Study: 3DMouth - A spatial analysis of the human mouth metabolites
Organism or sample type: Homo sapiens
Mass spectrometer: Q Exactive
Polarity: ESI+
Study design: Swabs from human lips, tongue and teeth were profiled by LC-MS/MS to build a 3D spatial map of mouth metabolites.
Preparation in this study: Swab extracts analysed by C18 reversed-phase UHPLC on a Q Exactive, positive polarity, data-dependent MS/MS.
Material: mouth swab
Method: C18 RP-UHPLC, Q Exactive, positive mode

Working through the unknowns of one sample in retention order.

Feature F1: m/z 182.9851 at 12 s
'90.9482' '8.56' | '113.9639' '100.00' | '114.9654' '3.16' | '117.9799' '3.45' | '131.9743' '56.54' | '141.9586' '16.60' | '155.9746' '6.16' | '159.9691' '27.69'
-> Reads as inorganic or metal-containing ion.

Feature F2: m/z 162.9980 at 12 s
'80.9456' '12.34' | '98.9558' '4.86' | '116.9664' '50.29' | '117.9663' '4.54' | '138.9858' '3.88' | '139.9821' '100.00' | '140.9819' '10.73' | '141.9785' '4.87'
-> Reads as inorganic or metal-containing ion.

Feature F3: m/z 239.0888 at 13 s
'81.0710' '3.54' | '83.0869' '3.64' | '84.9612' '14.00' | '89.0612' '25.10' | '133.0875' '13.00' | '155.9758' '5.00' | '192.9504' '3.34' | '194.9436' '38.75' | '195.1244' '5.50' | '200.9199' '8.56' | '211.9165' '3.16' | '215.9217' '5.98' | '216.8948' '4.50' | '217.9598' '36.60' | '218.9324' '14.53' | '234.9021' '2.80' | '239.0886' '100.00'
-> Tentative composition C10H16NaO5+. Another ion of the same compound would help confirm this.

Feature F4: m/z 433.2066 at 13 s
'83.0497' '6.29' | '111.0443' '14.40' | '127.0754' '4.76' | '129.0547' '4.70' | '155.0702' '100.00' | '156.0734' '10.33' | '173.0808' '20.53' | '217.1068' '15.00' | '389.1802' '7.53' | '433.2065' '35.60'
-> Tentatively 1,4,7,14,17,20-hexaoxacyclohexacosane-8,13,21,26-tetrone, O=C1CCCCC(=O)OCCOCCOC(=O)CCCCC(=O)OCCOCCO1 (C20H32O10, [M+H]+). Class: Carboxylic acids and derivatives.
Peaks:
  83.0497: C5H7O+
  111.0443: C6H7O2+
  127.0754: C7H11O2+
  129.0547: C6H9O3+
  173.0808: C8H13O4+
  217.1068: C10H17O5+
  389.1802: C18H29O9+ (C2H4O lost)
  433.2065: precursor
Structure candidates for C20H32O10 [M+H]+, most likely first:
  1,4,7,14,17,20-hexaoxacyclohexacosane-8,13,21,26-tetrone, O=C1CCCCC(=O)OCCOCCOC(=O)CCCCC(=O)OCCOCCO1, p=0.67
  not listed, p=0.33

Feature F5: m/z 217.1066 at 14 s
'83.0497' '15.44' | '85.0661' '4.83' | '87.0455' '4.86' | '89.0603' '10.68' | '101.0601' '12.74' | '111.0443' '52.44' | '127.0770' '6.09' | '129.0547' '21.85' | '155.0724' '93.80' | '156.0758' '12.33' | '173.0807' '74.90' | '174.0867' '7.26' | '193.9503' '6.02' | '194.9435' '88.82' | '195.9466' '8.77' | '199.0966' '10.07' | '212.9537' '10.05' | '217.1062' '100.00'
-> The ion is C10H17O5+. A better scan would help confirm this.

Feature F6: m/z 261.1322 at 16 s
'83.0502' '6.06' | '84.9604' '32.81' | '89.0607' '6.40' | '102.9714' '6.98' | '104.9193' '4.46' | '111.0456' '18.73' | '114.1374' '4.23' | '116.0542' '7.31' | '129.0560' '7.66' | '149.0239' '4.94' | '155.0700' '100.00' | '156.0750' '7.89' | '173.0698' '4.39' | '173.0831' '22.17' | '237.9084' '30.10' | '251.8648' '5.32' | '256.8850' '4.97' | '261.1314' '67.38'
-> Probably not a sample metabolite as such: magnesium adduct ion, MgC12H19N3O2+.

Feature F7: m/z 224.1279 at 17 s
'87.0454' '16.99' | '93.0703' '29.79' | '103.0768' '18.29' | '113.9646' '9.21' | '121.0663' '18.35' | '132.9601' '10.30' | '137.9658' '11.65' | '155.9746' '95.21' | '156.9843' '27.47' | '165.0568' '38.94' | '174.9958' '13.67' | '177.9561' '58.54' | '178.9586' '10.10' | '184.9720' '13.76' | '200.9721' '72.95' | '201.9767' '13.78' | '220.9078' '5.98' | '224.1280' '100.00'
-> The ion is C12H18NO3+. A better scan would help confirm this. Some main peaks are unassigned, so the spectrum may be mixed.

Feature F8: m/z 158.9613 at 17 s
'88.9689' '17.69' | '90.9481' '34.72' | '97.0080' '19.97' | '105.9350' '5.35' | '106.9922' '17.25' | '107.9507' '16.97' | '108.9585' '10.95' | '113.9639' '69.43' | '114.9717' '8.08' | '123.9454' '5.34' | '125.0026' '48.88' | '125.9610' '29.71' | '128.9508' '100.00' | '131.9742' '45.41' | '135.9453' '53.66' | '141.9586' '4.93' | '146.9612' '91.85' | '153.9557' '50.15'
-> Reads as inorganic or metal-containing ion.

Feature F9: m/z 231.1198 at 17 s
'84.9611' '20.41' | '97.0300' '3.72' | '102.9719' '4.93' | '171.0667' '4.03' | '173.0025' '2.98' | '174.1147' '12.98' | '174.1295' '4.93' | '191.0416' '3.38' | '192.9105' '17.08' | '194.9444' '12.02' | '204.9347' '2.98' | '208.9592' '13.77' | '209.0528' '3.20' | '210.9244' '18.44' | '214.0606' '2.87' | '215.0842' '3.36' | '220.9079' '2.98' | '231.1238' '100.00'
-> Not annotated.

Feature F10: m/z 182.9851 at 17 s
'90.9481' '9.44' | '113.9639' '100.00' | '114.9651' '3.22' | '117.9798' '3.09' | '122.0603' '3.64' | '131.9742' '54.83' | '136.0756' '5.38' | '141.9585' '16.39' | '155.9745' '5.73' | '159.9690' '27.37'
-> Reads as inorganic or metal-containing ion.

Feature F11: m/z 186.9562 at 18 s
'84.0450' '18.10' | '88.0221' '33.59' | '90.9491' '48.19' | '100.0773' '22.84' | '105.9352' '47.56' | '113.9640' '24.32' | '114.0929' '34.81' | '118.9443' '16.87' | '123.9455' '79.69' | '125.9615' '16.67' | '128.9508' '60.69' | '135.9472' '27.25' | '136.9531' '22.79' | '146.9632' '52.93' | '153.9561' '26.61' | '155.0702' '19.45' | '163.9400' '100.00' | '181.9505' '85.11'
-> Reads as inorganic or metal-containing ion.

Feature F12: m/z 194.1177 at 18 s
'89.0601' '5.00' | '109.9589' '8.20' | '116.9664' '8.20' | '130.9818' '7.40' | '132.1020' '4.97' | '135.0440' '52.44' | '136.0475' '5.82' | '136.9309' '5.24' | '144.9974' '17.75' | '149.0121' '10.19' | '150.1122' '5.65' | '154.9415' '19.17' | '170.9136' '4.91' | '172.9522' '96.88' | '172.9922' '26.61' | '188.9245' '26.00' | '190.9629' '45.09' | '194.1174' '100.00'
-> The ion is C11H16NO2+. A better scan would help confirm this. Some main peaks are unassigned, so the spectrum may be mixed.

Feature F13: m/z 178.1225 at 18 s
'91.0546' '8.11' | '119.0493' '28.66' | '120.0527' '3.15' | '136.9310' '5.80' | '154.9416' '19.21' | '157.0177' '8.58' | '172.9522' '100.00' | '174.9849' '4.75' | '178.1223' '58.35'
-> Tentative composition C11H16NO+. Some main peaks are unassigned, so the spectrum may be mixed.

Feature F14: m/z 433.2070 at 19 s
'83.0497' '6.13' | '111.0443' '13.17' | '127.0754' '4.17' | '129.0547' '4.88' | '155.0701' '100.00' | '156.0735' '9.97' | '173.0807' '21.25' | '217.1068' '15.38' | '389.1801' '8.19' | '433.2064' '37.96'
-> Tentatively 1,4,7,14,17,20-hexaoxacyclohexacosane-8,13,21,26-tetrone, O=C1CCCCC(=O)OCCOCCOC(=O)CCCCC(=O)OCCOCCO1 (C20H32O10, [M+H]+).
Peaks:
  83.0497: C5H7O+
  111.0443: C6H7O2+
  127.0754: C7H11O2+
  129.0547: C6H9O3+
  173.0807: C8H13O4+
  217.1068: C10H17O5+
  389.1801: C18H29O9+ (C2H4O lost)
  433.2064: precursor
Structure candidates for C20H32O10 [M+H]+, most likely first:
  1,4,7,14,17,20-hexaoxacyclohexacosane-8,13,21,26-tetrone, O=C1CCCCC(=O)OCCOCCOC(=O)CCCCC(=O)OCCOCCO1, p=0.67
  not listed, p=0.33

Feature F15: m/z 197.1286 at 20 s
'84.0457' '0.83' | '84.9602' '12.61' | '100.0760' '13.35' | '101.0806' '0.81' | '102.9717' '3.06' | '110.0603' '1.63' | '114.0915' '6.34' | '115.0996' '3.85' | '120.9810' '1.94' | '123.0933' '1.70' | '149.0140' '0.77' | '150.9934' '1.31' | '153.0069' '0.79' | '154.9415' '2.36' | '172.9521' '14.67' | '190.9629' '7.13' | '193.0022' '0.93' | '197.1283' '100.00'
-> Tentative composition C10H17N2O2+. A better scan would help confirm this.

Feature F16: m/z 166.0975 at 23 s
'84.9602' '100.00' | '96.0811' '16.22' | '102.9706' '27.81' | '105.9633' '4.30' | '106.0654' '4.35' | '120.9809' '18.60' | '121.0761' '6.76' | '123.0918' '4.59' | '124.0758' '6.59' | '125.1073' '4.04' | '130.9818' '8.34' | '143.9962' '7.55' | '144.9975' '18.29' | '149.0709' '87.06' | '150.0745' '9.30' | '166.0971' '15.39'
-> Tentative composition C8H12N3O+. A better scan would help confirm this. Some main peaks are unassigned, so the spectrum may be mixed.

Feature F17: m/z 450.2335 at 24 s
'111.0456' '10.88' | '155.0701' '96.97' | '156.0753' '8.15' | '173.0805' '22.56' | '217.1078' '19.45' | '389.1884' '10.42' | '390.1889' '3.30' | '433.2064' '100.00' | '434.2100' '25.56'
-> Likely 1,4,7,14,17,20-hexaoxacyclohexacosane-8,13,21,26-tetrone, O=C1CCCCC(=O)OCCOCCOC(=O)CCCCC(=O)OCCOCCO1 (C20H32O10, [M+NH4]+). Class: Carboxylic acids and derivatives.
Peaks:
  173.0805: C8H13O4+
  217.1078: C10H17O5+
  433.2064: C20H33O10+ (NH3 lost)
Structure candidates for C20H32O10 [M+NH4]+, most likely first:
  1,4,7,14,17,20-hexaoxacyclohexacosane-8,13,21,26-tetrone, O=C1CCCCC(=O)OCCOCCOC(=O)CCCCC(=O)OCCOCCO1, p=0.73
  not listed, p=0.27

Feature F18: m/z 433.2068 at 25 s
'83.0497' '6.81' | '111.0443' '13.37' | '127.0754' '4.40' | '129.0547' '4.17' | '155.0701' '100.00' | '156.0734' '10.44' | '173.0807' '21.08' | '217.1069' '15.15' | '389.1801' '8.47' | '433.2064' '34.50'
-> Tentatively 1,4,7,14,17,20-hexaoxacyclohexacosane-8,13,21,26-tetrone, O=C1CCCCC(=O)OCCOCCOC(=O)CCCCC(=O)OCCOCCO1 (C20H32O10, [M+H]+). Class: Carboxylic acids and derivatives.
Peaks:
  83.0497: C5H7O+
  111.0443: C6H7O2+
  127.0754: C7H11O2+
  129.0547: C6H9O3+
  173.0807: C8H13O4+
  217.1069: C10H17O5+
  389.1801: C18H29O9+ (C2H4O lost)
  433.2064: precursor
Structure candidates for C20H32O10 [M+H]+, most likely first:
  1,4,7,14,17,20-hexaoxacyclohexacosane-8,13,21,26-tetrone, O=C1CCCCC(=O)OCCOCCOC(=O)CCCCC(=O)OCCOCCO1, p=0.67
  not listed, p=0.33

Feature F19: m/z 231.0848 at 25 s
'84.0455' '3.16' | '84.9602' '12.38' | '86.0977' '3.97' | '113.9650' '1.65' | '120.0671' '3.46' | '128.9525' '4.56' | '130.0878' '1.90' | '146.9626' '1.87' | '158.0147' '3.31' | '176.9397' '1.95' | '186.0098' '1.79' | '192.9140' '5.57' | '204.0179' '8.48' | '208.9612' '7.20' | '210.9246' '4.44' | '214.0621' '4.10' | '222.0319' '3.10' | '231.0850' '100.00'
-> The ion is C9H12N4NaO2+. Another ion of the same compound would help confirm this.

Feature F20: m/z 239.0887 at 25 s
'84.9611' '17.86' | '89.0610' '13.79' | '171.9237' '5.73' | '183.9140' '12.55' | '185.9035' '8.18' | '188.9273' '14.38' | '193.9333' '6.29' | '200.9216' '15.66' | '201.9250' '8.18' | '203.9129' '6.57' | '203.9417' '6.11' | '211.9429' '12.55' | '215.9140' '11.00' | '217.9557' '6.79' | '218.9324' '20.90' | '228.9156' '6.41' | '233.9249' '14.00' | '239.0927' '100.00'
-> No annotation.

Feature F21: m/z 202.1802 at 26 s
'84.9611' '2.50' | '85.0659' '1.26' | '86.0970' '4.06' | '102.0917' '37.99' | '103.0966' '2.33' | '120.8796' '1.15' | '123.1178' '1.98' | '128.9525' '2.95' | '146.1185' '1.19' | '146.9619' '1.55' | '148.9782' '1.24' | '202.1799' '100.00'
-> Tentatively 4-Hydroxy-1-(2-hydroxyethyl)-2,2,6,6-tetramethylpiperidine, CC1(C)CC(O)CC(C)(C)N1CCO (C11H23NO2, [M+H]+). Class: Piperidines.
Peaks:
  86.0970: C5H12N+
  102.0917: C5H12NO+
  123.1178: C9H15+ (C2H9NO2 lost)
  202.1799: precursor
Structure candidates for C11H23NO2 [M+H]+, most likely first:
  4-Hydroxy-1-(2-hydroxyethyl)-2,2,6,6-tetramethylpiperidine, CC1(C)CC(O)CC(C)(C)N1CCO, p=0.65
  1-(2-hydroxyethyl)-2,2,5,6-tetramethylpiperidin-4-ol, CC1C(O)CC(C)(C)N(CCO)C1C, p=0.03
  not listed, p=0.32

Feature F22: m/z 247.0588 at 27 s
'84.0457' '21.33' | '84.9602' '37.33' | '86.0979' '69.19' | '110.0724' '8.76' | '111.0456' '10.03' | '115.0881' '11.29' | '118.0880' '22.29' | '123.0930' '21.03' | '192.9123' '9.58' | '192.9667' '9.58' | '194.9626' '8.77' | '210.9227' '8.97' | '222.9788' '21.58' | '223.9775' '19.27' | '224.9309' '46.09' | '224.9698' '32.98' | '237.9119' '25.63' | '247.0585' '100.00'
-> Tentative composition C9H12KN4O2+. Another ion of the same compound would help confirm this.

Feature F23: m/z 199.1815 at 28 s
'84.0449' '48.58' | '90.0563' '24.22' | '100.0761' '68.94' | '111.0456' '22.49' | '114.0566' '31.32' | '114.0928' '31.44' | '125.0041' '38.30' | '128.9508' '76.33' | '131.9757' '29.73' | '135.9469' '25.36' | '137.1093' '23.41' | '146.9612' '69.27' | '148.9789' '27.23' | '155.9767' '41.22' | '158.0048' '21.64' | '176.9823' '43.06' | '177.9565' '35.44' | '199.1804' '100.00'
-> Tentative composition C11H23N2O+. The call may need more than this one scan. Some main peaks are unassigned, so the spectrum may be mixed.

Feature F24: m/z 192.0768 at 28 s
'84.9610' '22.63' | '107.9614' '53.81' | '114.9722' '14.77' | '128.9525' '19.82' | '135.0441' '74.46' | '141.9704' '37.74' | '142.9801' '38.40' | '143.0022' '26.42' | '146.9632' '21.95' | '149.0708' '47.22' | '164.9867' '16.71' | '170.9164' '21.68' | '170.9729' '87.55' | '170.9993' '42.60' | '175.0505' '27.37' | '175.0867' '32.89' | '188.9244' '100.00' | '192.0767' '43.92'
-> The ion is C9H10N3O2+. A better scan would help confirm this. Some main peaks are unassigned, so the spectrum may be mixed.

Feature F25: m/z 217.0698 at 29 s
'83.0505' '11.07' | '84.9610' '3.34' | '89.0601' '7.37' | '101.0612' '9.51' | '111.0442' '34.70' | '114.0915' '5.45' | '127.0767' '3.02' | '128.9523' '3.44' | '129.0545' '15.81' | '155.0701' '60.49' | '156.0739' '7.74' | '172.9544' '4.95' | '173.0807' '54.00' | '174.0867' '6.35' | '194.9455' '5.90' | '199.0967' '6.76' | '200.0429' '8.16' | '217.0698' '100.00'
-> Tentative composition C8H10N4NaO2+. Another ion of the same compound would help confirm this.
Peaks:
  111.0442: C6H7O2+
  173.0807: C7H10N4Na+ (CO2 lost)
  200.0429: C8H7N3NaO2+ (NH3 lost)
  217.0698: precursor
